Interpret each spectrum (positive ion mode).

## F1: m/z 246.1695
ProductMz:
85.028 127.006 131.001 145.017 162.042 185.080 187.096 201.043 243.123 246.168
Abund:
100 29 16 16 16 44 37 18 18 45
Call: Neutral losses: C3H9N to 187.096. Ion formula probably C12H24NO4+. Much of the strong signal is not assigned to this ion. tR 2.4 min.

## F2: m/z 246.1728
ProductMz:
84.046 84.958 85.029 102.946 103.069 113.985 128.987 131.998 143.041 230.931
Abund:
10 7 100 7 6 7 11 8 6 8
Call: No confident formula. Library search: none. tR 2.6 min.

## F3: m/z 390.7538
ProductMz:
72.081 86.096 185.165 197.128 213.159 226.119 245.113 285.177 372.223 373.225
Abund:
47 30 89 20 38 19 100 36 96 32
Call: Low-mass fragments fit 86.096 C5H12N+, 72.081 C4H10N+. Possible markers: 86.096 (leucine or isoleucine immonium). No confident formula. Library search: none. tR 2.6 min.

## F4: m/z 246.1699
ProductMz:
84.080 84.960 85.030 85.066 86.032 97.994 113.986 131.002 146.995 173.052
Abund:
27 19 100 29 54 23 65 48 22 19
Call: Main product ions: 85.066 C5H9O+, 85.030 C4H5O2+. Ion formula probably C12H24NO4+. Much of the strong signal is not assigned to this ion. tR 2.6 min.

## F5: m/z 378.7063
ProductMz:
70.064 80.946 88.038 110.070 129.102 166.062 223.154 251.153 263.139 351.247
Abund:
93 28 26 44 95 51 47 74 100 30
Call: Low-mass fragments fit 70.064 C4H8N+. Possible markers: 70.064 (proline immonium). No confident formula. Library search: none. tR 2.7 min.

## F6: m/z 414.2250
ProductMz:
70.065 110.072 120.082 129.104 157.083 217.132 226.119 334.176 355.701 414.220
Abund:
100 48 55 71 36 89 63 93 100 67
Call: Low-mass fragments fit 129.104 C6H13N2O+, 70.065 C4H8N+. Possible markers: 70.065 (proline immonium). No confident formula. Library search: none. tR 2.7 min.

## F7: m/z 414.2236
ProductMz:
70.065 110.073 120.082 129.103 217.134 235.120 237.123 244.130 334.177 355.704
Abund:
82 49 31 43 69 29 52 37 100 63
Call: Low-mass fragments fit 129.103 C6H13N2O+, 120.082 C8H10N+, 70.065 C4H8N+. Possible markers: 120.082 (phenylalanine immonium), 70.065 (proline immonium). Ranked ion formulas (unconfirmed): C19H32N3O7+ (score 0.08, explains 85%). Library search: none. tR 2.7 min.

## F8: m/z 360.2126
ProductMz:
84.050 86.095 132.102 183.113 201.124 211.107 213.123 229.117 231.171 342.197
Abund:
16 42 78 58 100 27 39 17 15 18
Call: Neutral losses: C5H7NO3 to 231.171. Assigned ions: 231.171 C11H23N2O3+, 201.124 C9H17N2O3+, 183.113 C9H15N2O2+, 132.102 C6H14NO2+. Ion C16H30N3O6+, likely [M+H]+ of C16H29N3O6; structure open. (p = 0.79). tR 2.8 min.
Structure candidates for C16H29N3O6 [M+H]+, most likely first: Asp-Ile-Leu, CCC(C)C(NC(=O)C(N)CC(=O)O)C(=O)NC(CC(C)C)C(=O)O, p=14% | Asp-Ile-Ile, CCC(C)C(NC(=O)C(NC(=O)C(N)CC(=O)O)C(C)CC)C(=O)O, p=14% | Leu-Asp-Ile, CCC(C)C(NC(=O)C(CC(=O)O)NC(=O)C(N)CC(C)C)C(=O)O, p=8% | Ile-Asp-Leu, CCC(C)C(N)C(=O)NC(CC(=O)O)C(=O)NC(CC(C)C)C(=O)O, p=5% | Asp-Leu-Ile, CCC(C)C(NC(=O)C(CC(C)C)NC(=O)C(N)CC(=O)O)C(=O)O, p=5% | none of these, p=54%

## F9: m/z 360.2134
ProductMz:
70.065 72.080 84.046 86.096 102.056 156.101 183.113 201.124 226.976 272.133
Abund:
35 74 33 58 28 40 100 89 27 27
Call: Ion formula probably C16H30N3O6+. (p = 0.79). tR 2.8 min.
Structure candidates for C16H29N3O6 [M+H]+, most likely first: Glu-Val-Leu, CC(C)CC(NC(=O)C(NC(=O)C(N)CCC(=O)O)C(C)C)C(=O)O, p=15% | Ile-Glu-Val, CCC(C)C(N)C(=O)NC(CCC(=O)O)C(=O)NC(C(=O)O)C(C)C, p=9% | Glu-Val-Ile, CCC(C)C(NC(=O)C(NC(=O)C(N)CCC(=O)O)C(C)C)C(=O)O, p=7% | Leu-Glu-Val, CC(C)CC(N)C(=O)NC(CCC(=O)O)C(=O)NC(C(=O)O)C(C)C, p=7% | Val-Glu-Ile, CCC(C)C(NC(=O)C(CCC(=O)O)NC(=O)C(N)C(C)C)C(=O)O, p=5% | none of these, p=57%

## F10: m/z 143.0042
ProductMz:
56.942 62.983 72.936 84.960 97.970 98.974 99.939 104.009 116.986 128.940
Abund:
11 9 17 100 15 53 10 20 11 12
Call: No confident formula. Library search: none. tR 2.8 min.

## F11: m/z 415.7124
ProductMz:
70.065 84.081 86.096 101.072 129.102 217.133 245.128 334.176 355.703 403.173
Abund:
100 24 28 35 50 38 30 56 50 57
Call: Low-mass fragments fit 101.072 C4H9N2O+, 86.096 C5H12N+, 70.065 C4H8N+. Possible markers: 86.096 (leucine or isoleucine immonium), 70.065 (proline immonium). No confident formula. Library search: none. tR 2.9 min.

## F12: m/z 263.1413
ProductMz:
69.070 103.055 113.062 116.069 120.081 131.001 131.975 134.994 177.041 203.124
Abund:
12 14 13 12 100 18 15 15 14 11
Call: Low-mass fragments fit 120.081 C8H10N+, 103.055 C8H7+, 69.070 C5H9+. Possible markers: 120.081 (phenylalanine immonium). No confident formula. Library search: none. tR 2.9 min.

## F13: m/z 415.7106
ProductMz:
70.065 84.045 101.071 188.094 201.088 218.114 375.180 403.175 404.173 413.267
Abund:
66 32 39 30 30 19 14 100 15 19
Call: Low-mass fragments fit 101.071 C4H9N2O+, 84.045 C4H6NO+, 70.065 C4H8N+. Possible markers: 84.045 (glutamate or glutamine fragment), 70.065 (proline immonium). No confident formula. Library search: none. tR 3.0 min.

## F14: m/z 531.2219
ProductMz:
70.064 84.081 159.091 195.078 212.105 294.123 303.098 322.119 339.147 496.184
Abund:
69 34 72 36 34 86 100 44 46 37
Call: Neutral losses: H2O + NH3 to 496.184. Low-mass fragments fit 84.081 C5H10N+. Possible markers: 84.081 (lysine or pipecolate immonium). No confident formula. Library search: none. tR 3.1 min.

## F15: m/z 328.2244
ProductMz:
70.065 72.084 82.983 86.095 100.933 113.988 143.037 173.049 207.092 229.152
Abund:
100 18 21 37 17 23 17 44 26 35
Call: Ion formula probably C16H30N3O4+. A better scan would help confirm this. Much of the strong signal is not assigned to this ion. tR 3.2 min.

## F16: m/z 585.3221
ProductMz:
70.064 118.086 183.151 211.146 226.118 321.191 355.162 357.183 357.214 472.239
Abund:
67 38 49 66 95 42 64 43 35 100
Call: Fragment formulas: 472.239 C20H34N5O8+, 355.162 C15H23N4O6+, 211.146 C11H19N2O2+. Ion formula probably C26H45N6O9+. (p = 0.58). tR 3.2 min.

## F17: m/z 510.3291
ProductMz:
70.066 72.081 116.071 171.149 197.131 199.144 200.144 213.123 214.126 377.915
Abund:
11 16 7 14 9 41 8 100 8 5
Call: Assigned ions: 199.144 C10H19N2O2+, 171.149 C9H19N2O+, 72.081 C4H10N+. Tentatively CC(C)C(N)C(=O)NC(C(=O)NC(C(=O)N1CCCC1C(=O)N1CCCC1C(=O)O)C(C)C)C(C)C or a related isomer (C25H43N5O6, [M+H]+). Class: Polypeptides. (p = 0.61). tR 3.3 min.
Structure candidates for C25H43N5O6 [M+H]+, most likely first: CC(C)C(N)C(=O)NC(C(=O)NC(C(=O)N1CCCC1C(=O)N1CCCC1C(=O)O)C(C)C)C(C)C, p=61% | none of these, p=39%

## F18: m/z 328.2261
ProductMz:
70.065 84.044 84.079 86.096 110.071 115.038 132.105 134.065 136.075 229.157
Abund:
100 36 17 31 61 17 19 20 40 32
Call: Low-mass fragments fit 110.071 C5H8N3+, 70.065 C4H8N+. Possible markers: 110.071 (histidine immonium), 70.065 (proline immonium). No confident formula. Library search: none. tR 3.3 min.

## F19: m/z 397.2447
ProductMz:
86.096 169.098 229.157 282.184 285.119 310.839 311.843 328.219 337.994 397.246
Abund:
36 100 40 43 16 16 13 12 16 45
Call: Fragments: 285.119 C11H17N4O5+, 169.098 C8H13N2O2+. Ion formula probably C19H33N4O5+. (p = 0.61). tR 3.3 min.
Structure candidates for C19H32N4O5 [M+H]+, most likely first: CC(C)CNC(=O)C1NC1C(=O)NC(CC(C)C)C(=O)N1CCCC1C(=O)O, p=14% | CCC(C)C(NC(=O)C1NC1C(=O)NCC(C)C)C(=O)N1CCCC1C(=O)O, p=4% | none of these, p=82%

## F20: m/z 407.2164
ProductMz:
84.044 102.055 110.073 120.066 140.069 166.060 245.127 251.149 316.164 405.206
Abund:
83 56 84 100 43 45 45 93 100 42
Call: Low-mass fragments fit 120.066 C4H10NO3+, 102.055 C4H8NO2+. No confident formula. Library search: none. tR 3.3 min.

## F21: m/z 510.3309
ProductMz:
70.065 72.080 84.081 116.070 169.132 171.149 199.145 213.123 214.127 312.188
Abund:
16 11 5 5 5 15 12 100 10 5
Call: Peaks explained: 213.123 C10H17N2O3+, 199.145 C10H19N2O2+, 70.065 C4H8N+. Tentatively CC(C)C(N)C(=O)NC(C(=O)NC(C(=O)N1CCCC1C(=O)N1CCCC1C(=O)O)C(C)C)C(C)C or a related isomer (C25H43N5O6, [M+H]+). Class: Polypeptides. (p = 0.62). tR 3.3 min.
Structure candidates for C25H43N5O6 [M+H]+, most likely first: CC(C)C(N)C(=O)NC(C(=O)NC(C(=O)N1CCCC1C(=O)N1CCCC1C(=O)O)C(C)C)C(C)C, p=62% | none of these, p=38%

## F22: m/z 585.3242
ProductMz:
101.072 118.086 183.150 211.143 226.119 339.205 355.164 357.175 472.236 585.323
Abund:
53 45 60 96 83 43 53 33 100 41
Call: Assigned ions: 357.175 C10H25N6O8+, 355.164 C15H23N4O6+, 226.119 C10H16N3O3+, 183.150 C10H19N2O+, 101.072 C4H9N2O+. Ion formula probably C26H45N6O9+. (p = 0.59). tR 3.3 min.
Structure candidates for C26H44N6O9 [M+H]+, most likely first: CC(C)CC(NC(=O)C(CCC(N)=O)NC(=O)C1CCCN1C(=O)C(N)C(C)C)C(=O)NC(CCC(=O)O)C(=O)O, p=9% | CC(C)CC(N)C(=O)N1CCCC1C(=O)NC(CCC(N)=O)C(=O)NC(CCC(=O)O)C(=O)NC(C(=O)O)C(C)C (in silico), p=5% | none of these, p=86%

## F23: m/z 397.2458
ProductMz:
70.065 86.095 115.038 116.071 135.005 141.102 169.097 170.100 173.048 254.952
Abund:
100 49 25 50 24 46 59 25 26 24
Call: Ion formula probably C19H33N4O5+. A better scan would help confirm this. tR 3.4 min.

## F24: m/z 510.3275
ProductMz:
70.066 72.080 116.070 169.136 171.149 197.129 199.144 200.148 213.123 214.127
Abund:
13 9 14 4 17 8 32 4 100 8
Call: Fragments: 213.123 C10H17N2O3+, 199.144 C10H19N2O2+, 197.129 C10H17N2O2+, 116.070 C5H10NO2+, 72.080 C4H10N+, 70.066 C4H8N+. Tentatively CC(C)C(N)C(=O)NC(C(=O)NC(C(=O)N1CCCC1C(=O)N1CCCC1C(=O)O)C(C)C)C(C)C or a related isomer (C25H43N5O6, [M+H]+). Class: Polypeptides. (p = 0.64). tR 3.7 min.
Structure candidates for C25H43N5O6 [M+H]+, most likely first: CC(C)C(N)C(=O)NC(C(=O)NC(C(=O)N1CCCC1C(=O)N1CCCC1C(=O)O)C(C)C)C(C)C, p=64% | none of these, p=36%

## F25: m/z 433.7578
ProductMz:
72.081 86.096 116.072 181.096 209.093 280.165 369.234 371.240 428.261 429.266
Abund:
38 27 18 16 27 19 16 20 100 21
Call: Low-mass fragments fit 116.072 C5H10NO2+, 86.096 C5H12N+, 72.081 C4H10N+. Possible markers: 86.096 (leucine or isoleucine immonium). No confident formula. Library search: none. tR 3.8 min.

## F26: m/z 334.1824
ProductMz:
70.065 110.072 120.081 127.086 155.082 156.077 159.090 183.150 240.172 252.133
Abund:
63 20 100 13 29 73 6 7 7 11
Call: Low-mass fragments fit 120.081 C8H10N+, 70.065 C4H8N+. Possible markers: 120.081 (phenylalanine immonium), 70.065 (proline immonium). No confident formula. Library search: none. tR 3.9 min.

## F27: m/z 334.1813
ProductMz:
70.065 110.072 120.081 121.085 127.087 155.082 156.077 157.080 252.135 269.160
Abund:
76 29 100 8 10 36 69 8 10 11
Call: Low-mass fragments fit 127.087 C6H11N2O+, 120.081 C8H10N+, 70.065 C4H8N+. Possible markers: 120.081 (phenylalanine immonium), 70.065 (proline immonium). No confident formula. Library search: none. tR 3.9 min.

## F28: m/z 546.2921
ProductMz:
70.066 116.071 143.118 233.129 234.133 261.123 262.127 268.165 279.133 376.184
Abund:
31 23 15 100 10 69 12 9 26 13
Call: Main product ions: 376.184 C14H26N5O7+, 261.123 C14H17N2O3+, 233.129 C13H17N2O2+, 143.118 C7H15N2O+, 116.071 C5H10NO2+, 70.066 C4H8N+. Tentatively CC(N)C(=O)NC(C(=O)N1CCCC1C(=O)NC(Cc1ccc(O)cc1)C(=O)N1CCCC1C(=O)O)C(C)C or a related isomer (C27H39N5O7, [M+H]+). Class: Polypeptides. (p = 0.55). tR 3.9 min.
Structure candidates for C27H39N5O7 [M+H]+, most likely first: CC(N)C(=O)NC(C(=O)N1CCCC1C(=O)NC(Cc1ccc(O)cc1)C(=O)N1CCCC1C(=O)O)C(C)C, p=55% | none of these, p=45%

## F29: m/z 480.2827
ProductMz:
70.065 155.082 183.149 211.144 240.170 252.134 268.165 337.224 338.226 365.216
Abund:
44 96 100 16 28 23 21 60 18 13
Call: Assigned ions: 183.149 C10H19N2O+, 155.082 C7H11N2O2+. Tentatively CCC(C)C(NC(=O)C1CCCN1C(=O)CNC(=O)C1CCCN1)C(=O)N1CCCC1C(=O)O or a related isomer (C23H37N5O6, [M+H]+). (p = 0.55). tR 3.9 min.
Structure candidates for C23H37N5O6 [M+H]+, most likely first: CCC(C)C(NC(=O)C1CCCN1C(=O)CNC(=O)C1CCCN1)C(=O)N1CCCC1C(=O)O, p=55% | CC(C)CC(NC(=O)C1CCCN1C(=O)CNC(=O)C1CCCN1)C(=O)N1CCCC1C(=O)O (in silico), p=3% | none of these, p=42%

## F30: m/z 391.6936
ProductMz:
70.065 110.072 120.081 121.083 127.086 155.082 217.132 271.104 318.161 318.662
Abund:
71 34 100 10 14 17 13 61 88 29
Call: Low-mass fragments fit 120.081 C8H10N+, 70.065 C4H8N+. Possible markers: 120.081 (phenylalanine immonium), 70.065 (proline immonium). No confident formula. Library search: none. tR 4.0 min.

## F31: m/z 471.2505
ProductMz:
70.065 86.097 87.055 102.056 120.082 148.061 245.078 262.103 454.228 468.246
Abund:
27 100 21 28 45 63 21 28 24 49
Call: Low-mass fragments fit 120.082 C8H10N+, 102.056 C4H8NO2+, 86.097 C5H12N+. Possible markers: 120.082 (phenylalanine immonium), 86.097 (leucine or isoleucine immonium). No confident formula. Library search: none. tR 4.1 min.

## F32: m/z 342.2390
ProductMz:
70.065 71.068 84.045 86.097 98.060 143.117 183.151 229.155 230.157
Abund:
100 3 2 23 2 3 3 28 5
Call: Fragments: 229.155 C11H21N2O3+, 86.097 C5H12N+, 70.065 C4H8N+. Tentatively diprotin A, CCC(C)C(N)C(=O)N1CCCC1C(=O)NC(C(=O)O)C(C)CC or a related isomer (C17H31N3O4, [M+H]+). (p = 0.60). tR 4.3 min.
Structure candidates for C17H31N3O4 [M+H]+, most likely first: diprotin A, CCC(C)C(N)C(=O)N1CCCC1C(=O)NC(C(=O)O)C(C)CC, p=60% | Ile-Pro-Leu, CCC(C)C(N)C(=O)N1CCCC1C(=O)NC(CC(C)C)C(=O)O, p=4% | Leu-Pro-Ile, CCC(C)C(NC(=O)C1CCCN1C(=O)C(N)CC(C)C)C(=O)O, p=3% | none of these, p=33%

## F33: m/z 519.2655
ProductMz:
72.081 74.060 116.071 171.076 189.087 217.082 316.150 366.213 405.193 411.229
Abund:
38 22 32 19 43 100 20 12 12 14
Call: Ion formula probably C22H39N4O10+. (p = 0.69). tR 4.3 min.

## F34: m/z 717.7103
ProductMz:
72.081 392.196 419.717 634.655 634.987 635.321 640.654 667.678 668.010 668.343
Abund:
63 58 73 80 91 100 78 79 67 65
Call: Low-mass fragments fit 72.081 C4H10N+. No confident formula. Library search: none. tR 4.7 min.

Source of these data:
Source: Penicillium camemberti
Instrument: impact
Study design: Cheese-rind fungi were grown alone as monocultures on cheese curd agar and profiled by MS2 metabolomics. The design compares the metabolite profiles of different fungal species and strains, with a methanol blank run alongside.
Sample metadata: medium: cheese curd agar; treatment: monoculture (no partner); strain: SAM3
Study: Fungi IKproject pooledbiologicalreplicates MS2
